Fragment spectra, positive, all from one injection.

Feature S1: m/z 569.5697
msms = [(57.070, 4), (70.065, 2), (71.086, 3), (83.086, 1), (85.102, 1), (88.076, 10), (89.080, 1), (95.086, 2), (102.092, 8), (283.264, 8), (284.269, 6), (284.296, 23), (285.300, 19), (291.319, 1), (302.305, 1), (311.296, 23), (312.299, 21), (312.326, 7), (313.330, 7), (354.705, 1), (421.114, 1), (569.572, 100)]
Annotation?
The ion is C36H74NO3+. Class: Fatty Acyls. The selected precursor is its M+1 isotope peak. It comes off at 596 s. Collision energy 35.

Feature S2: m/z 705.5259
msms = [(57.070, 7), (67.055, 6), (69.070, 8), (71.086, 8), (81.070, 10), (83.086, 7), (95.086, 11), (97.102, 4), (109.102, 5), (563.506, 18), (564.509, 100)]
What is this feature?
The ion is C38H75NO8P+. The selected precursor is its M+1 isotope peak. It comes off at 668 s. Collision energy 35.

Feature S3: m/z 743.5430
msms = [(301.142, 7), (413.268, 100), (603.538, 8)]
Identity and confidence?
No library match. Formula: undetermined. It comes off at 704 s. Collision energy 35.

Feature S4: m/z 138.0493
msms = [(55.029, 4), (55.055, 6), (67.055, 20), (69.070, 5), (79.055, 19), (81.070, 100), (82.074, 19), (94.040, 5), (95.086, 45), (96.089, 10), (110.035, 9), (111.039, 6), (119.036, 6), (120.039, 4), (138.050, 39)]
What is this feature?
The ion is C5H5N4O+. The selected precursor is its M+1 isotope peak. It comes off at 234 s. Collision energy 35.

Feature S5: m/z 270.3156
msms = [(55.909, 3), (57.070, 45, "C4H9+"), (63.934, 3), (71.086, 24, "C5H11+ loss of C13H29N"), (85.101, 14, "C6H13+ loss of C12H27N"), (85.104, 3), (141.042, 3), (147.845, 3), (155.996, 3), (163.063, 3), (193.143, 3), (251.890, 3), (270.317, 100, "precursor")]
Best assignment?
The ion is C18H40N+. This scan alone may not settle the call. It comes off at 634 s. Collision energy 35.

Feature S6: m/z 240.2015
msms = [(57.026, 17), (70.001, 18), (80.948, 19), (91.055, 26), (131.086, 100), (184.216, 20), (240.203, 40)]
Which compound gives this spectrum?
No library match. Formula: undetermined. It comes off at 545 s. Collision energy 35.

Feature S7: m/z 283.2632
msms = [(55.055, 47, "C4H7+"), (57.070, 83, "C4H9+"), (69.070, 100, "C5H9+"), (71.086, 71, "C5H11+"), (79.055, 39, "C6H7+"), (81.070, 74, "C6H9+"), (82.113, 35), (82.890, 44), (83.086, 66, "C6H11+"), (97.102, 55, "C7H13+ loss of C11H22O2"), (107.086, 41, "C8H11+ loss of C10H24O2"), (121.102, 44, "C9H13+ loss of C9H22O2"), (123.118, 38, "C9H15+ loss of C9H20O2"), (135.118, 40, "C10H15+ loss of C8H20O2"), (149.980, 45), (149.997, 49), (150.007, 48), (224.866, 46), (277.219, 38)]
Annotation?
Tentatively the lipid FA 18:1 (C18H34O2, [M+H]+). The spectrum may be mixed. It comes off at 128 s. Collision energy 35.

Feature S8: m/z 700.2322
msms = [(86.033, 6), (120.045, 11, "C7H6NO+"), (126.940, 6), (151.825, 7), (176.058, 14, "C7H6N5O+"), (205.836, 6), (213.838, 7), (214.072, 7, "C9H12NO5+"), (246.906, 6), (249.856, 6), (295.095, 100, "C14H11N6O2+"), (382.766, 6), (388.137, 13), (559.746, 8), (653.022, 8)]
Identity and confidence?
Ion C29H34N9O12+, likely [M+H]+ of C29H33N9O12; structure open. Class: Carboxylic acids and derivatives. It comes off at 355 s. Collision energy 35.
Candidates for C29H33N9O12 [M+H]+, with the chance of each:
  Pteroyltriglutamic acid, Nc1nc(=O)c2nc(CNc3ccc(C(=O)NC(CCC(=O)NC(CCC(=O)NC(CCC(=O)O)C(=O)O)C(=O)O)C(=O)O)cc3)cnc2[nH]1: 45%
  Nc1nc2ncc(CNc3ccc(C(=O)NC(CCC(=O)NC(CCC(=O)O)C(=O)NC(CCC(=O)O)C(=O)O)C(=O)O)cc3)nc2c(=O)[nH]1: 5%
  Nc1nc2ncc(CNc3ccc(C(=O)NC(CCC(=O)OC(=O)C(N)CCC(=O)O)C(=O)OC(=O)C(N)CCC(=O)O)cc3)nc2c(=O)[nH]1: 4%
  Nc1nc2ncc(CNc3ccc(C(=O)NC(CCC(=O)O)C(=O)NC(CCC(=O)O)C(=O)NC(CCC(=O)O)C(=O)O)cc3)nc2c(=O)[nH]1: 4%
  other: 42%

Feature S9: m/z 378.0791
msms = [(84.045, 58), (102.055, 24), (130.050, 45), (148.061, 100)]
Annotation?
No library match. Ranked ion formulas (unconfirmed): C15H17NNaO9+ (score 0.43, explains 100%); C21H16NO4S+ (score 0.09, explains 96%). Fragments with one fitting formula: 148.061 C5H10NO4+, 130.050 C5H8NO3+, 102.055 C4H8NO2+, 84.045 C4H6NO+. Commonly read as 84.045 (glutamate or glutamine fragment), though other structures fit. It comes off at 45 s. Collision energy 35.

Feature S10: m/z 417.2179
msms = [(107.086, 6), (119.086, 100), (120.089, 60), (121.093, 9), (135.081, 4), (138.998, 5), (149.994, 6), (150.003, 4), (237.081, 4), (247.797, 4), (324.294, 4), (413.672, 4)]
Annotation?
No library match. Formula: undetermined. Fragments with one fitting formula: 119.086 C9H11+, 107.086 C8H11+. It comes off at 584 s. Collision energy 35.

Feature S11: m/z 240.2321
msms = [(57.070, 33, "C4H9+ loss of C11H21NO"), (75.885, 17), (81.070, 24, "C6H9+ loss of C9H21NO"), (95.086, 22, "C7H11+ loss of C8H19NO"), (109.102, 24, "C8H13+ loss of C7H17NO"), (138.100, 21), (149.993, 25), (150.003, 20), (240.232, 100, "precursor")]
Identity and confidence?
Ion formula probably C15H30NO+. The spectrum may be mixed. It comes off at 594 s. Collision energy 35.

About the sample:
Organism: Vibrio cholerae
Instrument: Thermo Fusion Orbitrap
Study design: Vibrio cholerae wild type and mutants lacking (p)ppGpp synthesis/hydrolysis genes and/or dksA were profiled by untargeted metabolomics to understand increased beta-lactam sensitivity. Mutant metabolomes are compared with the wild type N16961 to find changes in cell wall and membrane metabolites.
Material: bacterial cells
Strain: N16961 background
Method: rp pos
Study: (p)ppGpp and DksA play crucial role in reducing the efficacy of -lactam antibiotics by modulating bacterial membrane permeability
